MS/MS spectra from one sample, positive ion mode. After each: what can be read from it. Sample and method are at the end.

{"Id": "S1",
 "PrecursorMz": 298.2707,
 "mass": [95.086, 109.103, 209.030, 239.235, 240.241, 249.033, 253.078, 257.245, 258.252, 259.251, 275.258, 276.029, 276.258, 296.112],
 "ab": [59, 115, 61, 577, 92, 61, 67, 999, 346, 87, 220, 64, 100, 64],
 "ann": ["C7H11+", "", "", "C16H31O+ (loss of C2H5NO)", "", "", "", "C16H33O2+ (loss of C2H3N)", "", "", "", "", "", ""]}
-> Best ion formula, uncertain: C18H36NO2+. This scan alone may not settle the call. Estimated probability 0.80. Observed at 28 s.

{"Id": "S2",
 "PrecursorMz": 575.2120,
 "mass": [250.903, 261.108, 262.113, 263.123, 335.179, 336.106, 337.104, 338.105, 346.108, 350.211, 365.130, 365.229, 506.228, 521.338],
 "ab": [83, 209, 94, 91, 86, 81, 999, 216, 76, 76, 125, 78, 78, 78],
 "ann": ["", "", "", "C13H20NaO4+", "", "", "C18H18NaO5+", "", "", "", "C20H22NaO5+", "", "", ""]}
-> Best ion formula, uncertain: C27H36NaO12+. This spectrum alone may not be enough to confirm it. Estimated probability 0.55. Observed at 234 s.
Ranked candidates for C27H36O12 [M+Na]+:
Lyoniside, COc1cc(C2c3c(cc(OC)c(O)c3OC)CC(CO)C2COC2OCC(O)C(O)C2O)cc(OC)c1O, p=0.14
COc1cc(C2c3c(cc(OC)c(OC4OCC(O)C(O)C4O)c3OC)CC(CO)C2CO)cc(OC)c1O, p=0.03
other, p=0.83

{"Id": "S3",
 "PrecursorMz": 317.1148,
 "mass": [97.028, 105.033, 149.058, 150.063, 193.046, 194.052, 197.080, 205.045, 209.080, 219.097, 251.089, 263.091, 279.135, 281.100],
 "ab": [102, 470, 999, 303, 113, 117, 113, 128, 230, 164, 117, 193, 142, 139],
 "ann": ["C5H5O2+", "C7H5O+", "C9H9O2+", "", "", "", "C10H13O4+", "", "C11H13O4+", "", "", "", "", ""]}
-> Best ion formula, uncertain: C15H22ClO5+. This spectrum alone may not be enough to confirm it. Estimated probability 0.56. Observed at 131 s.

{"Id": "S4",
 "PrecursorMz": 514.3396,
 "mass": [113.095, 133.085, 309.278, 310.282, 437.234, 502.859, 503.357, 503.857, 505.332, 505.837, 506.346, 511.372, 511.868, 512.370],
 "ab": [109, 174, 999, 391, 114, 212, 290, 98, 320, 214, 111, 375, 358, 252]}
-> Best ion formula, uncertain: C24H52NO8S+. Another ion of the same compound would help confirm this. Observed at 452 s.

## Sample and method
Source: Homo sapiens
Mass spectrometer: maXis
Material: skin swab
Dataset: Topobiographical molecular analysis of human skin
